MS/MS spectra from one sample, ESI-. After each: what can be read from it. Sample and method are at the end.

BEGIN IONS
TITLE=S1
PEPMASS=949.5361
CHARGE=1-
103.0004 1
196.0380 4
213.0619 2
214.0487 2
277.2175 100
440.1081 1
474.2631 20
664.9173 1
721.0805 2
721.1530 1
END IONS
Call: Tentative composition C46H83N2O14P2-. Confidence 0.52. It comes off at 1.8 min. Collision energy 30.
Fragment ions: 196.0380 = C5H11NO5P-; 277.2175 = C18H29O2-

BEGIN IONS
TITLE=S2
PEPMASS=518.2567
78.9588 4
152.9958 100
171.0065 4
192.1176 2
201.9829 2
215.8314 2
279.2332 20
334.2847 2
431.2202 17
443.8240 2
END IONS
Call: Likely the lipid LPS 18:3 (C24H42NO9P, [M-H]-). Confidence 0.84. It comes off at 1.8 min. Collision energy 30.
Fragment ions: 78.9588 = O3P-; 152.9958 = C3H6O5P-; 171.0065 = C3H8O6P-; 279.2332 = C18H31O2-; 431.2202 = C21H36O7P-

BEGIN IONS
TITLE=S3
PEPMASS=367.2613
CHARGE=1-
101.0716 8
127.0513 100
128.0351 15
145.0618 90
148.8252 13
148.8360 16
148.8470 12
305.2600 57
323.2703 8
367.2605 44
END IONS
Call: Tentatively the lipid FA 15:1 amide of glutamine (C20H36N2O4, [M-H]-). Confidence 0.60. It comes off at 1.8 min. Collision energy 30.
Fragment ions: 101.0716 = C4H9N2O-; 127.0513 = C5H7N2O2-; 128.0351 = C5H6NO3-; 145.0618 = C5H9N2O3-; 305.2600 = C19H33N2O-; 323.2703 = C19H35N2O2-; 367.2605 = C20H35N2O4- (precursor)

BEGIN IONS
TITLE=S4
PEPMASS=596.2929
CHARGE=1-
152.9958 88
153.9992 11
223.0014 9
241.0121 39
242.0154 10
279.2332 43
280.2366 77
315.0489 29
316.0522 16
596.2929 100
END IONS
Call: The ion is C27H48O12P-. Likely class: Glycerophospholipids. The selected precursor is its M+1 isotope peak. Confidence 0.98. It comes off at 1.8 min. Collision energy 30.

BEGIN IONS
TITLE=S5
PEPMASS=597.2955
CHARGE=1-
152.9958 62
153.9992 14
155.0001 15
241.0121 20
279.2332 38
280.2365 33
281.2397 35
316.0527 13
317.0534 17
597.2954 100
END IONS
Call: Tentative composition C27H48O12P-. The selected precursor is its M+2 isotope peak. Confidence 0.81. It comes off at 1.9 min. Collision energy 30.

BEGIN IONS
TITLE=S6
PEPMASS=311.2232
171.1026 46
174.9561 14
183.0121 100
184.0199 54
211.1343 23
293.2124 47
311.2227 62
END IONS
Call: The ion is C18H31O4-. Possibly formed in the source. The spectrum may be mixed. It comes off at 1.9 min. Collision energy 30.

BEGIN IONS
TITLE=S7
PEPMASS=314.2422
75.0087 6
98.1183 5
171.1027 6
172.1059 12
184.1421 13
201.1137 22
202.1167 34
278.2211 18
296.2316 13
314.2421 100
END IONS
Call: The ion is C18H33O4-. The selected precursor is its M+1 isotope peak. It comes off at 1.9 min. Collision energy 30.

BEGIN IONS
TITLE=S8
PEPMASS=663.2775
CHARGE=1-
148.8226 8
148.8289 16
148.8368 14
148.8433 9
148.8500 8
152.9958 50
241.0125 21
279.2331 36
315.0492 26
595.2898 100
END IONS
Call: Tentatively the lipid LPI 18:2 (C27H49O12P, [M-H+HCOONa]-). This ion alone may not settle the call. Confidence 0.70. It comes off at 1.9 min. Collision energy 30.
Fragment ions: 279.2331 = C18H31O2-

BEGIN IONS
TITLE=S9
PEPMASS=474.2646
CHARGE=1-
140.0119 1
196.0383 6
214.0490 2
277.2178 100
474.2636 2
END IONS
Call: Tentatively the lipid LPE 18:3 (C23H42NO7P, [M-H]-). Confidence 0.51. It comes off at 1.9 min. Collision energy 30.
Fragment ions: 196.0383 = C5H11NO5P-; 277.2178 = C18H29O2-; 474.2636 = C23H41NO7P- (precursor)

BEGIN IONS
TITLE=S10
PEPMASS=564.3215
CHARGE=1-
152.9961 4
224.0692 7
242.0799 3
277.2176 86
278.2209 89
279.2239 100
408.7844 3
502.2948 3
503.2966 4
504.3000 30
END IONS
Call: Tentatively the lipid LPC 18:3 (C26H48NO7P, [M+HCOO]-). The selected precursor is its M+2 isotope peak. Confidence 0.54. It comes off at 1.9 min. Collision energy 30.

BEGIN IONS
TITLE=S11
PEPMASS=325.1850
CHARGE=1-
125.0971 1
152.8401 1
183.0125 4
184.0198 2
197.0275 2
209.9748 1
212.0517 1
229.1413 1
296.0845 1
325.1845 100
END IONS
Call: Tentatively Dodecylbenzenesulfonic acid, CCCCCCCCCCCCc1ccc(S(=O)(=O)O)cc1 or a related isomer (C18H30O3S, [M-H]-). Confidence 0.52. It comes off at 1.9 min. Collision energy 30.
Structure candidates for C18H30O3S [M-H]-, most likely first: Dodecylbenzenesulfonic acid, CCCCCCCCCCCCc1ccc(S(=O)(=O)O)cc1: 0.52; 4-dodecan-3-ylbenzenesulfonic acid, CCCCCCCCCC(CC)c1ccc(S(=O)(=O)O)cc1: 0.04; other: 0.44
Fragment ions: 125.0971 = C8H13O-; 183.0125 = C8H7O3S-; 184.0198 = C8H8O3S-•; 197.0275 = C9H9O3S-; 212.0517 = C10H12O3S-•; 325.1845 = C18H29O3S- (precursor)

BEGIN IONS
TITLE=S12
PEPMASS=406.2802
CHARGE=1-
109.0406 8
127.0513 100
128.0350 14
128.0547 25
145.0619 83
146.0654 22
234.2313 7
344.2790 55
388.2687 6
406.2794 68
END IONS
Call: Tentatively the lipid FA 18:3 amide of glutamine (C23H38N2O4, [M-H]-). The selected precursor is its M+1 isotope peak. Confidence 0.67. It comes off at 1.9 min. Collision energy 30.

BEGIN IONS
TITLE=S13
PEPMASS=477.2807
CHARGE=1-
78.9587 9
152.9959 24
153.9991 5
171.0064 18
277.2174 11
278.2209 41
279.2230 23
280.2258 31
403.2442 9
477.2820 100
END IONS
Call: Tentative composition C23H43NO7P-. The selected precursor is its M+1 isotope peak. It comes off at 1.9 min. Collision energy 30.

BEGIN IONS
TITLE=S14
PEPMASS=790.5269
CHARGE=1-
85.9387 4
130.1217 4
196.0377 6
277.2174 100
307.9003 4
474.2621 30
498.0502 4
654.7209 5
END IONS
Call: Tentative composition C41H77NO11P-. This scan alone may not settle the call. Confidence 0.73. It comes off at 1.9 min. Collision energy 30.
Fragment ions: 196.0377 = C5H11NO5P-; 277.2174 = C18H29O2-; 474.2621 = C23H41NO7P-

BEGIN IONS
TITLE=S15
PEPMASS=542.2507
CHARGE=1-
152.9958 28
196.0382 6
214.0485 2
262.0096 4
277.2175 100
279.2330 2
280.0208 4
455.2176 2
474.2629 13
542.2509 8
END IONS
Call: Likely the lipid LPE 18:3 (C23H42NO7P, [M-H+HCOONa]-). This ion alone may not settle the call. Confidence 0.81. It comes off at 1.9 min. Collision energy 30.
Fragment ions: 262.0096 = C6H10NNaO7P-; 277.2175 = C18H29O2-; 280.0208 = C6H12NNaO8P-; 542.2509 = C24H42NNaO9P- (precursor)

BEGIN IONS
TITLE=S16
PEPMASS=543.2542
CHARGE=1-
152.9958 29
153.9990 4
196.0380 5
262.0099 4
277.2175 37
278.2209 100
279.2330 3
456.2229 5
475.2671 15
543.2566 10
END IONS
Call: No confident formula. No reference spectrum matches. It comes off at 1.9 min. Collision energy 30.

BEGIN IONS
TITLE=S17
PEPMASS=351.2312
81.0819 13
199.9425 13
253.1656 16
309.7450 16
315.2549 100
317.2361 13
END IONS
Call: Tentative composition C18H36ClO4-. Confidence 0.66. It comes off at 1.9 min. Collision energy 30.
Structure candidates for C18H36O4 [M+Cl]-, most likely first: 9,10-Dihydroxystearic acid, CCCCCCCCC(O)C(O)CCCCCCCC(=O)O: 0.38; 9,18-dihydroxyoctadecanoic acid, O=C(O)CCCCCCCC(O)CCCCCCCCCO: 0.04; other: 0.58
Fragment ions: 315.2549 = C18H35O4-

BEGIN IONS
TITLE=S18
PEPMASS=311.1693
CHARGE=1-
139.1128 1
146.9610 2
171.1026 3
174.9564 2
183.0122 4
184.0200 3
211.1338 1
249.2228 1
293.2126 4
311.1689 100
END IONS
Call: The ion is C17H27O3S-. Likely class: Benzene and substituted derivatives. Confidence 0.97. It comes off at 1.9 min. Collision energy 30.
Fragment ions: 139.1128 = C9H15O-; 171.1026 = C9H15O3-; 183.0122 = C8H7O3S-; 184.0200 = C8H8O3S-•; 211.1338 = C12H19O3-; 311.1689 = C17H27O3S- (precursor)

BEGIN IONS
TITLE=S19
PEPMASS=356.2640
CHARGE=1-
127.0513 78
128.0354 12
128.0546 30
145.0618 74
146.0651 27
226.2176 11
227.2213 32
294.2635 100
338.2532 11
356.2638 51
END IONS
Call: The ion is C19H35N2O4-. The selected precursor is its M+1 isotope peak. It comes off at 1.9 min. Collision energy 30.

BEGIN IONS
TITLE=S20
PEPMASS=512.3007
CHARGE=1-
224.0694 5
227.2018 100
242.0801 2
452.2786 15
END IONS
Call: Tentatively the lipid LPC 14:0 (C22H46NO7P, [M+HCOO]-). Confidence 0.67. It comes off at 1.9 min. Collision energy 30.
Fragment ions: 224.0694 = C7H15NO5P-; 227.2018 = C14H27O2-; 452.2786 = C21H43NO7P-

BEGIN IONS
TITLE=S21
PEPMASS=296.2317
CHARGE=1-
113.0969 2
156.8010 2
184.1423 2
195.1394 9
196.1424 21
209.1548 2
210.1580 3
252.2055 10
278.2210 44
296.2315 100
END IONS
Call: The ion is C18H31O3-. The selected precursor is its M+1 isotope peak. It comes off at 1.9 min. Collision energy 30.

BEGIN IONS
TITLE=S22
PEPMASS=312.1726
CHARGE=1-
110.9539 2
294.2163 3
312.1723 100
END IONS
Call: The ion is C17H27O3S-. The selected precursor is its M+1 isotope peak. It comes off at 1.9 min. Collision energy 30.

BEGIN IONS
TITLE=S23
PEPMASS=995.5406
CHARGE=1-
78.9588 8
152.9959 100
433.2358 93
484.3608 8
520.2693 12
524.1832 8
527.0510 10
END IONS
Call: Tentative composition C47H85N2O16P2-. This ion alone may not settle the call. Confidence 0.73. It comes off at 1.9 min. Collision energy 30.
Fragment ions: 78.9588 = O3P-; 152.9959 = C3H6O5P-

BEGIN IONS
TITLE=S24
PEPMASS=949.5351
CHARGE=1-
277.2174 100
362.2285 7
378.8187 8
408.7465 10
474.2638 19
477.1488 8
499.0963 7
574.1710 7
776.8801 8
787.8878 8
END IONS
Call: Likely the lipid LPE 18:3 (C23H42NO7P, [2M-H]-). This ion alone may not settle the call. Confidence 0.79. It comes off at 1.9 min. Collision energy 30.
Fragment ions: 277.2174 = C18H29O2-

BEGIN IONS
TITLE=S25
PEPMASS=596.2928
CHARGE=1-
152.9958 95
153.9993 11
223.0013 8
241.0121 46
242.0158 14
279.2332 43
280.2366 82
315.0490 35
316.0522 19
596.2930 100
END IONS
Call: The ion is C27H48O12P-. Likely class: Glycerophospholipids. The selected precursor is its M+1 isotope peak. Confidence 0.98. It comes off at 2.0 min. Collision energy 30.

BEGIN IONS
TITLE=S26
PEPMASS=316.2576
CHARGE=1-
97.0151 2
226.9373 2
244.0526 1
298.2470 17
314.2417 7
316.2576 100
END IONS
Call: The ion is C18H35O4-. The selected precursor is its M+1 isotope peak. It comes off at 2.0 min. Collision energy 30.

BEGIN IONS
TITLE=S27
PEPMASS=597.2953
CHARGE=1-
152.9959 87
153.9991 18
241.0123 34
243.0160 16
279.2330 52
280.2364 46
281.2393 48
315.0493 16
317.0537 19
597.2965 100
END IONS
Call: Tentative composition C27H48O12P-. The selected precursor is its M+2 isotope peak. Confidence 0.71. It comes off at 2.0 min. Collision energy 30.

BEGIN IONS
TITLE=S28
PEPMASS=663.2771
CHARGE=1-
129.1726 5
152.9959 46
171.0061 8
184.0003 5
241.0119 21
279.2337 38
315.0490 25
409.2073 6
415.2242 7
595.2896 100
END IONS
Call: Likely the lipid LPI 18:2 (C27H49O12P, [M-H+HCOONa]-). This ion alone may not settle the call. Confidence 0.75. It comes off at 2.0 min. Collision energy 30.
Fragment ions: 279.2337 = C18H31O2-

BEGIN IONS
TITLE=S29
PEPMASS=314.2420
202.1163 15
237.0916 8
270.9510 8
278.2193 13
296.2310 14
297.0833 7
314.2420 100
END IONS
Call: Tentative composition C18H33O4-. The selected precursor is its M+1 isotope peak. It comes off at 2.0 min. Collision energy 30.

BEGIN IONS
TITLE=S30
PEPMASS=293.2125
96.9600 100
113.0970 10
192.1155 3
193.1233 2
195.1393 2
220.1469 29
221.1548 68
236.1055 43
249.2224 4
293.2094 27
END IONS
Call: C18H29O3-; most likely C18H30O3 as [M-H]-. No structure assigned. The spectrum may be mixed. It comes off at 2.0 min. Collision energy 30.

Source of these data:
Source: Helicoverpa armigera
Instrument: Thermo Fusion Tribrid Orbitrap
Time: mid response (12-24 h)
Medium: artificial diet
Method: negative mode
Treatment: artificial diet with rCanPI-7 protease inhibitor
Material: whole larvae
Run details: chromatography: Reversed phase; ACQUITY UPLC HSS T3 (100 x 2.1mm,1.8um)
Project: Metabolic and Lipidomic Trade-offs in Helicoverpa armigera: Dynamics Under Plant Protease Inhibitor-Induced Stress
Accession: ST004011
